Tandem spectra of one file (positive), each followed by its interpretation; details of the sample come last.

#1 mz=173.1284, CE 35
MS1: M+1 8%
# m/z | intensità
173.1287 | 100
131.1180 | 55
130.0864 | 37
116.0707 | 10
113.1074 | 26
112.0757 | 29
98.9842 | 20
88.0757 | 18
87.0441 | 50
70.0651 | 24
Tentatively 1-[4-(2-hydroxyethyl)piperazin-1-yl]ethanone, CC(=O)N1CCN(CCO)CC1 or a related isomer (C8H16N2O2, [M+H]+). It comes off at 8.4 min.
Candidates for C8H16N2O2 [M+H]+, with the chance of each: 0.40 1-[4-(2-hydroxyethyl)piperazin-1-yl]ethanone, CC(=O)N1CCN(CCO)CC1; 0.11 2-piperazin-1-ylethyl acetate, CC(=O)OCCN1CCNCC1; 0.49 something else
Fragment ions: 70.0651 C4H8N+; 87.0441 C4H7O2+ (loss of C4H10N2); 88.0757 C4H10NO+ (loss of C4H7NO); 112.0757 C6H10NO+ (loss of C2H7NO); 113.1074 C6H13N2+ (loss of C2H4O2); 116.0707 C5H10NO2+ (loss of C3H7N); 130.0864 C6H12NO2+ (loss of C2H5N); 131.1180 C6H15N2O+ (loss of C2H2O); 173.1287 precursor

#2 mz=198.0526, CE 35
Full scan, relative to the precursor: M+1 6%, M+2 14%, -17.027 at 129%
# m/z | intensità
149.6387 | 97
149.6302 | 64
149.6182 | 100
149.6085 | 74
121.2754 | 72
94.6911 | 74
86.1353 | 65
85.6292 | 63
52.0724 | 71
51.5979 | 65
The ion is C5H13NO5P+. This ion alone may not settle the call. Some main peaks are unassigned, so the spectrum may be mixed. It comes off at 8.4 min.

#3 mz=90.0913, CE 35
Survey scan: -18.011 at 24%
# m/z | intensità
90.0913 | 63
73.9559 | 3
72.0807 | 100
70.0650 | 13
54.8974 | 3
Likely formula C4H11NO ([M+H]+, ion C4H12NO+). It comes off at 8.5 min.
Candidates for C4H11NO [M+H]+, with the chance of each: 0.41 Dimethylethanolamine, CN(C)CCO; 0.07 2-(ethylamino)ethanol, CCNCCO; 0.03 propan-2-yloxymethanamine, CC(C)OCN; 0.49 something else
Fragment ions: 72.0807 C4H10N+ (loss of H2O); 90.0913 precursor

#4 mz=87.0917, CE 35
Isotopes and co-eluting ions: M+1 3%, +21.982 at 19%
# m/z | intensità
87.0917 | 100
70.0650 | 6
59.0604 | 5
[M+H]+ of C4H10N2, probably Piperazine, C1CNCCN1. It comes off at 8.7 min.
Candidates for C4H10N2 [M+H]+, with the chance of each: 0.79 Piperazine, C1CNCCN1; 0.21 something else
Fragment ions: 59.0604 C2H7N2+ (loss of C2H4); 70.0650 C4H8N+ (loss of NH3); 87.0917 precursor

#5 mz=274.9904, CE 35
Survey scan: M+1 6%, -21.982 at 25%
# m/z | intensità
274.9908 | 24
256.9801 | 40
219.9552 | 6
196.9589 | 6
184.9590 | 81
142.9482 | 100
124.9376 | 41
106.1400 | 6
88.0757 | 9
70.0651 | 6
Likely inorganic or metal-containing ion. It comes off at 8.7 min.

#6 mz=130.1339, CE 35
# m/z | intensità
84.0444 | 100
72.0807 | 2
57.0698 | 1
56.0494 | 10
Best ion formula, uncertain: C6H16N3+. Some main peaks are unassigned, so the spectrum may be mixed. The spectrum may be mixed. It comes off at 8.8 min.

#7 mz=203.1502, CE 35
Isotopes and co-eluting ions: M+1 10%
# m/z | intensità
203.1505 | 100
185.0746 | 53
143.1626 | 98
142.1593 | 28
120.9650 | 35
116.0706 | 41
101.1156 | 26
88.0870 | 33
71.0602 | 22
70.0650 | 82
Likely formula C8H18N4O2 ([M+H]+, ion C8H19N4O2+). It comes off at 8.8 min.

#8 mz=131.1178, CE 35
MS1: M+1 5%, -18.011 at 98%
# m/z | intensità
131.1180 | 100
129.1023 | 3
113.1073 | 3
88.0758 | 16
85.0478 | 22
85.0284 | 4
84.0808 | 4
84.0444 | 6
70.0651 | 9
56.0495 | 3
The ion is C6H15N2O+. Likely class: Diazinanes. May be an in-source fragment. It comes off at 8.8 min.
Fragment ions: 56.0495 C3H6N+ (loss of C3H9NO); 70.0651 C4H8N+ (loss of C2H7NO); 84.0808 C5H10N+ (loss of CH5NO); 88.0758 C4H10NO+ (loss of C2H5N); 113.1073 C6H13N2+ (loss of H2O); 131.1180 precursor

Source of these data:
Source: Homo sapiens
MS platform: Thermo Orbitrap Fusion Lumos Tribrid
Method: HILIC positive mode
Material: pre-infusion CD19 CAR-T cells
Clinical group: leukemia
Sample: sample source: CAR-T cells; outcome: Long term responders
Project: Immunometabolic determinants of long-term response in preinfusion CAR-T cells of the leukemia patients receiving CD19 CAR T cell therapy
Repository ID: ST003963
